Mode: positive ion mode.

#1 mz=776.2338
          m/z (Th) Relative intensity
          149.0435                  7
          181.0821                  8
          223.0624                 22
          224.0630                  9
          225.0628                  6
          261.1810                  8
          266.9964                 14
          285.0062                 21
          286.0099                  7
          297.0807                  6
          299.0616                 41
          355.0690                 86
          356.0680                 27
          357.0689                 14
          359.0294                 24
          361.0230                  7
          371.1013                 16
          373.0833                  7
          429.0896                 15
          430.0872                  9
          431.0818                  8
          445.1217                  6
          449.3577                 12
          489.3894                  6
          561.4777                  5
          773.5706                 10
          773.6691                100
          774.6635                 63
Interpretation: Reads as siloxane background ion. Confidence 0.95. Eluted at 392 s.

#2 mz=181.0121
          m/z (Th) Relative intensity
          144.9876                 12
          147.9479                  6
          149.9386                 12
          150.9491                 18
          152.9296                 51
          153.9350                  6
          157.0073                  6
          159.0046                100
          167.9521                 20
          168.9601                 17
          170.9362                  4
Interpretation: Reads as inorganic or metal-containing ion. Confidence 0.80. Eluted at 24 s.

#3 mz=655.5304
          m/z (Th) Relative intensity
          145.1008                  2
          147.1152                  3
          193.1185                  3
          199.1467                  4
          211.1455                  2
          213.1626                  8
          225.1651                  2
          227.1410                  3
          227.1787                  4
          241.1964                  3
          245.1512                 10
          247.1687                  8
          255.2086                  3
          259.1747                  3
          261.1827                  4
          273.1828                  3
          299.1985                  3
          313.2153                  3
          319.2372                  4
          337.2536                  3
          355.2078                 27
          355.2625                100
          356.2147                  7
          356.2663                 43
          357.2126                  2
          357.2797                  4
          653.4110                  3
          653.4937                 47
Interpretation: Tentatively CCCCCC=CCC=CCCCCCCCC(=O)OC1CCC2(C)C(CCC3C2CC(O)C2(C)C(C(C)CCC(=O)O)CCC32)C1 or a related isomer (C42H70O5, [M+H]+). Eluted at 427 s.

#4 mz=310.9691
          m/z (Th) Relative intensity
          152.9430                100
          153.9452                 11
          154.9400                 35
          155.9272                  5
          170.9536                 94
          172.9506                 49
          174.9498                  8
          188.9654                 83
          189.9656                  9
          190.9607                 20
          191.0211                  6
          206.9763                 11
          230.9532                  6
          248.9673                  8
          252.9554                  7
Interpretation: Reads as inorganic or metal-containing ion. Confidence 0.80. Eluted at 159 s.

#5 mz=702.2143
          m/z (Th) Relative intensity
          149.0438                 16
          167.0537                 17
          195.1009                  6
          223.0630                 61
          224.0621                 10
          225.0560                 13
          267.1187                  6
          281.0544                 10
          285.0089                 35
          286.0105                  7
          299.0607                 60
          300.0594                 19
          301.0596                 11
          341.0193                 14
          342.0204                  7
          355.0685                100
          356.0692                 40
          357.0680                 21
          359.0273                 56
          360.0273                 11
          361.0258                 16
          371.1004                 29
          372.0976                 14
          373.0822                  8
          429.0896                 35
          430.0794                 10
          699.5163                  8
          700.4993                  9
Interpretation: Reads as siloxane background ion. Confidence 0.95. Eluted at 362 s.

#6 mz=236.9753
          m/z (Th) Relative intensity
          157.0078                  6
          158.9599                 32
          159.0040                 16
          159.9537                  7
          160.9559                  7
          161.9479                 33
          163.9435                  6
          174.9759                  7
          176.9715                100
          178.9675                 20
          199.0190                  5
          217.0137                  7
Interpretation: Reads as inorganic or metal-containing ion. Confidence 0.80. Eluted at 17 s.

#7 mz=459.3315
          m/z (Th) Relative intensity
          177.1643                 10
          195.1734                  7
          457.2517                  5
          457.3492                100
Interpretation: Best ion formula, uncertain: C25H47O7+. Another ion of the same compound would help confirm this. Some main peaks are unassigned, so the spectrum may be mixed. Eluted at 249 s.

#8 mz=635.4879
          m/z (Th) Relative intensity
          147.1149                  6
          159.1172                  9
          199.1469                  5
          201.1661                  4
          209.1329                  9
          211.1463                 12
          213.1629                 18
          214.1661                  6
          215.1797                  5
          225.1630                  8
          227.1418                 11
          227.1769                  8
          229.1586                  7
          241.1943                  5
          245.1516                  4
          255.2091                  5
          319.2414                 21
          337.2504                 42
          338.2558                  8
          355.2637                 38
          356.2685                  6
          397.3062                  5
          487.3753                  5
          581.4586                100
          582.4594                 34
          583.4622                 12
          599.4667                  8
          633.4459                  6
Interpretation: Best ion formula, uncertain: C38H67O7+. Eluted at 315 s.

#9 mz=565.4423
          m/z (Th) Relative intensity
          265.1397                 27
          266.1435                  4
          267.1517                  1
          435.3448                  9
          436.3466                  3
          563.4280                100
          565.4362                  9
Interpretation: Tentative formulas, best first: C29H61N2O8+, score 0.09. Eluted at 450 s.

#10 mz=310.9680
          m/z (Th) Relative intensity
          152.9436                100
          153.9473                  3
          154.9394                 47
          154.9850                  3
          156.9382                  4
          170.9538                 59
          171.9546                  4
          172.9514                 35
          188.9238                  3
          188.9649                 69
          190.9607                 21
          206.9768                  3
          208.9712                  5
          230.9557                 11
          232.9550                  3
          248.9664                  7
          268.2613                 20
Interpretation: Reads as inorganic or metal-containing ion. Confidence 0.80. Eluted at 116 s.

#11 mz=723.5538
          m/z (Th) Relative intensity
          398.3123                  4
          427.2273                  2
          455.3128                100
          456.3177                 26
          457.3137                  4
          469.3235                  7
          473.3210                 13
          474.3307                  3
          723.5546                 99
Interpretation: Likely CCCCCCCCC=CCCCCCCCCCC(=O)OC1CCC2(C)C(C1)CC(O)C1C2CC(O)C2(C)C(C(C)CCC(=O)O)CCC12 or a close isomer (C44H76O6, [M+Na]+). Likely class: Steroids and steroid derivatives. Another ion of the same compound would help confirm this. Confidence 0.88. Eluted at 435 s.
Peak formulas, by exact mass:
- 473.3210 C27H46NaO5+
- 723.5546 C44H76NaO6+ (precursor)

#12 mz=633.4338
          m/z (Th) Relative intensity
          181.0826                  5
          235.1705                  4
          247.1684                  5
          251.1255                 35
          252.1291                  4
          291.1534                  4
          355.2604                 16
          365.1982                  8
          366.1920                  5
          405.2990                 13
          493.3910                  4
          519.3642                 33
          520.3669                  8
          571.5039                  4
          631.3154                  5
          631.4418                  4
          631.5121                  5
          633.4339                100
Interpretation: C35H62NaO8+; most likely C35H62O8 as [M+Na]+. No structure assigned. A better scan would help confirm this. Confidence 0.84. Eluted at 389 s.
Peak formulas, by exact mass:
- 181.0826 C8H14NaO3+
- 247.1684 C16H23O2+
- 251.1255 C12H20NaO4+
- 355.2604 C22H36NaO2+
- 405.2990 C25H41O4+
- 519.3642 C29H52NaO6+
- 633.4339 C35H62NaO8+ (precursor)

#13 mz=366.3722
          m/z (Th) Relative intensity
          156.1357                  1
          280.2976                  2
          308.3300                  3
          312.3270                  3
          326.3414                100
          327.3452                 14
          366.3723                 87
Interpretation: Best ion formula, uncertain: C24H48NO+. Confidence 0.71. Eluted at 411 s.
Peak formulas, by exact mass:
- 326.3414 C21H44NO+ loss of C3H4
- 366.3723 C24H48NO+ (precursor)

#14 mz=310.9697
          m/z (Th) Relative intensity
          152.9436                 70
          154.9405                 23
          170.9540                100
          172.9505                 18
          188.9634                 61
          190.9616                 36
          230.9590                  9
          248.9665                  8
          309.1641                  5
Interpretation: Reads as inorganic or metal-containing ion. Confidence 0.80. Eluted at 203 s.

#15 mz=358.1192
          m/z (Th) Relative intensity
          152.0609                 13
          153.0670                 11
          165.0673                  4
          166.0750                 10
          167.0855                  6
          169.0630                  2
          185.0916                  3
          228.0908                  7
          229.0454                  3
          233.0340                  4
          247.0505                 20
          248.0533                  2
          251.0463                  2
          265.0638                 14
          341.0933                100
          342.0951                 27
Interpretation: Tentative formulas, best first: C16H21N3NaO3S+, score 0.51; C18H17FN3O4+, score 0.35. The first would be C16H21N3O3S as [M+Na]+. Under C16H21N3NaO3S+: assigned ions: 341.0933 C16H18N2NaO3S+, 265.0638 C12H13N2O3S+, 247.0505 C10H12N2NaO2S+, 233.0340 C9H10N2NaO2S+. Eluted at 173 s.

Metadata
Instrument: maXis
Sample: method: LC-MS/MS, maXis Q-ToF, positive mode; material: synthetic acyl ester mixture with fatty acid C19:0; run type: standard
Study: Synthetic mixtures of acyl esters
Tags: acyl esters, lipid
Repository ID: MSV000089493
